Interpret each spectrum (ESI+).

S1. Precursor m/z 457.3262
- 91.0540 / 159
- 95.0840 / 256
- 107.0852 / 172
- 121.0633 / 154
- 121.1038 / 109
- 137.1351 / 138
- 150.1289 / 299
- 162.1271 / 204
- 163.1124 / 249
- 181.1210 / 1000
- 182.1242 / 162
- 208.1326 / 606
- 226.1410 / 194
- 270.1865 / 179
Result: By mass alone: 150.1289 C10H16N+, 91.0540 C7H7+. No formula scored well. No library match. Retention 7.8 min.

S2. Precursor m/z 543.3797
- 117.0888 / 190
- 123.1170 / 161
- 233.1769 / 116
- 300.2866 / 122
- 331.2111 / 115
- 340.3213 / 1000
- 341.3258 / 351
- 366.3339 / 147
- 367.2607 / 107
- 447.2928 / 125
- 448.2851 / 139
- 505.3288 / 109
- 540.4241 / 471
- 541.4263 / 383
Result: By mass alone: 123.1170 C9H15+. No formula scored well. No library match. Retention 7.8 min.

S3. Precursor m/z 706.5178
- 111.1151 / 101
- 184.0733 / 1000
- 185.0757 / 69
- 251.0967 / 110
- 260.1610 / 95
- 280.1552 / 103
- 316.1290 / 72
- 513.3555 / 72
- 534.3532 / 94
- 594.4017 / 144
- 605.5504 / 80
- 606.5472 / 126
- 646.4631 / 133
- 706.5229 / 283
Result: No formula scored well. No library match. Retention 10.7 min.

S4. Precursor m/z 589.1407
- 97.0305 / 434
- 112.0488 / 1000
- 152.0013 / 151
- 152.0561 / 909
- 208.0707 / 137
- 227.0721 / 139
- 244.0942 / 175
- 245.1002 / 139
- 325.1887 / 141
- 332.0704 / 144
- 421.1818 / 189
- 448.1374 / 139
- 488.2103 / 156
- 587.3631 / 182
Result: [M+H]+ of C19H25N8O12P; a weak lead is Nc1ccn(C2OC(COP(=O)(O)OC3C(O)C(CO)OC3n3cnc4c(=O)[nH]c(N)nc43)C(O)C2O)c(=O)n1 or something close to it. Retention 1.1 min.
Chance of each structure for C19H25N8O12P [M+H]+: Nc1ccn(C2OC(COP(=O)(O)OC3C(CO)OC(n4cnc5c(=O)[nH]c(N)nc54)C3O)C(O)C2O)c(=O)n1, p=0.19; Nc1ccn(C2OC(CO)C(OP(=O)(O)OCC3OC(n4cnc5c(=O)[nH]c(N)nc54)C(O)C3O)C2O)c(=O)n1, p=0.12; N=c1ccn(C2OC(CO)C(O)C2OP(=O)(O)OCC2OC(n3cnc4c(O)nc(=N)[nH]c43)C(O)C2O)c(O)n1, p=0.06; Nc1ccn(C2OC(COP(=O)(O)OC3C(O)C(CO)OC3n3cnc4c(=O)[nH]c(N)nc43)C(O)C2O)c(=O)n1, p=0.05; Nc1ccn(C2OC(CO)C(OP(=O)(O)C(O)C3OC(n4cnc5c(=O)[nH]c(N)nc54)C(O)C3O)C2O)c(=O)n1, p=0.04; other, p=0.54

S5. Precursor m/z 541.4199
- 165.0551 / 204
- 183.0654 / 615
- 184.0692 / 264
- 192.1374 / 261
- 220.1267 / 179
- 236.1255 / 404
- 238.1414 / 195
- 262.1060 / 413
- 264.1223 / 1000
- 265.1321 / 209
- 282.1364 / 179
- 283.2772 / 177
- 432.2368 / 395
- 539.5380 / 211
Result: No formula scored well. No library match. Retention 9.5 min.

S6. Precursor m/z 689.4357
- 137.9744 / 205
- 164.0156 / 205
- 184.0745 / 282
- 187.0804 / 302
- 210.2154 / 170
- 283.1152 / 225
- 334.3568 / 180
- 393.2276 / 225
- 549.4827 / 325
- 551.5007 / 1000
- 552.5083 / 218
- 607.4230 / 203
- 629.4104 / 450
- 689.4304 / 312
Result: Mass differences fit C2H4O2 to 629.4104. No formula scored well. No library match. Retention 8.7 min.

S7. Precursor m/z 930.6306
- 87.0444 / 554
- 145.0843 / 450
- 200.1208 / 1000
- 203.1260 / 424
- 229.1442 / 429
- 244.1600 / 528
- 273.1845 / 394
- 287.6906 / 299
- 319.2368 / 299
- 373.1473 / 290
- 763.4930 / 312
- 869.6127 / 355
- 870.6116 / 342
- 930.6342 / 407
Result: Mass differences fit C2H4O2 to 870.6116. By mass alone: 87.0444 C4H7O2+. No formula scored well. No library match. Retention 11.8 min.

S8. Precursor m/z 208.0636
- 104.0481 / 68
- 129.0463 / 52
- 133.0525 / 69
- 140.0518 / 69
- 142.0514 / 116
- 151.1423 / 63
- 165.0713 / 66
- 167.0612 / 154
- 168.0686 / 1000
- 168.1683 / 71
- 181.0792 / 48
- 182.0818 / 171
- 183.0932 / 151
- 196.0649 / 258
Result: Likely calcium adduct ion: CaC9H14NO2+. Retention 0.5 min.

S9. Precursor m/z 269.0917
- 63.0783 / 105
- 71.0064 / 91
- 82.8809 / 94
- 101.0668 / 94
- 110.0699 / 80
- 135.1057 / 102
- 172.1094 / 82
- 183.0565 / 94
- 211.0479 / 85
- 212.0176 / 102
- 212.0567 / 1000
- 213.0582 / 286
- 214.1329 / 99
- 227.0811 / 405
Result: Ion formula probably C15H13N2O3+. Retention 3.0 min.
Assigned peaks: 183.0565 = C11H7N2O+; 227.0811 = C13H11N2O2+

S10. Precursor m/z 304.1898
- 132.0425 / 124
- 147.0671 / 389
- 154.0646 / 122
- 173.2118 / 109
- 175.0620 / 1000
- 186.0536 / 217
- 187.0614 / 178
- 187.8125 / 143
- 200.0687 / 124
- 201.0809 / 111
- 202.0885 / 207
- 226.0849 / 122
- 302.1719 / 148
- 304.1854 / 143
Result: Ion formula probably C18H26NO3+. Retention 11.3 min.

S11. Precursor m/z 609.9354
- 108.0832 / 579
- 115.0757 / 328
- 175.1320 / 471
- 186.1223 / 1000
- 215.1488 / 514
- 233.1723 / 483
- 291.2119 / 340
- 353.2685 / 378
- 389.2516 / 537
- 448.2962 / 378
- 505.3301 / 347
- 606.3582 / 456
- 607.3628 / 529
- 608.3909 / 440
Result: No formula scored well. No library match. Retention 8.4 min.

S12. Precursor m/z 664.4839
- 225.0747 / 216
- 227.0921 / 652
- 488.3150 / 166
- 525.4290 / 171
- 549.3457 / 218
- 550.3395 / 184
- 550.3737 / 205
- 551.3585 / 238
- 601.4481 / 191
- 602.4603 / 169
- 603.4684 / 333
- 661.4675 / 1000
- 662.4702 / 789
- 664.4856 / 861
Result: No formula scored well. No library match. Retention 11.5 min.

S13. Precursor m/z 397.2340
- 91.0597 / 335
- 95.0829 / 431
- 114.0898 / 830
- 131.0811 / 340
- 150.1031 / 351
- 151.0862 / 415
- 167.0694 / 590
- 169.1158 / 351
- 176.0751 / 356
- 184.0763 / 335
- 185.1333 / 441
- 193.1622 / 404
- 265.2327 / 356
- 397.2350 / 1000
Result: No formula scored well. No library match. Retention 8.0 min.

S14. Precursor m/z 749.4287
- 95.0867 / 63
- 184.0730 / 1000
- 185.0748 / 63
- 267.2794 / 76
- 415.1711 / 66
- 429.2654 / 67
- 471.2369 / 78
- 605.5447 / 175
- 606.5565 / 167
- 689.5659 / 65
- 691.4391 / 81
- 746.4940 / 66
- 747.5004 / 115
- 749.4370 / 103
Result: By mass alone: 95.0867 C7H11+. No formula scored well. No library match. Retention 9.5 min.

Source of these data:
Organism listed for the study: Homo sapiens
MS platform: maXis
Study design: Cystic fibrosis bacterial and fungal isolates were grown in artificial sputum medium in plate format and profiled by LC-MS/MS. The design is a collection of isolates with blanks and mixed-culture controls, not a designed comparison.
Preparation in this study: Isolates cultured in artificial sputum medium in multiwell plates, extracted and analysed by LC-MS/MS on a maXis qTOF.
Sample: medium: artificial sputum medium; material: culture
Study: CF Strains ASM Media
Tags: Cystic Fibrosis, isolates, pathogen
Accession: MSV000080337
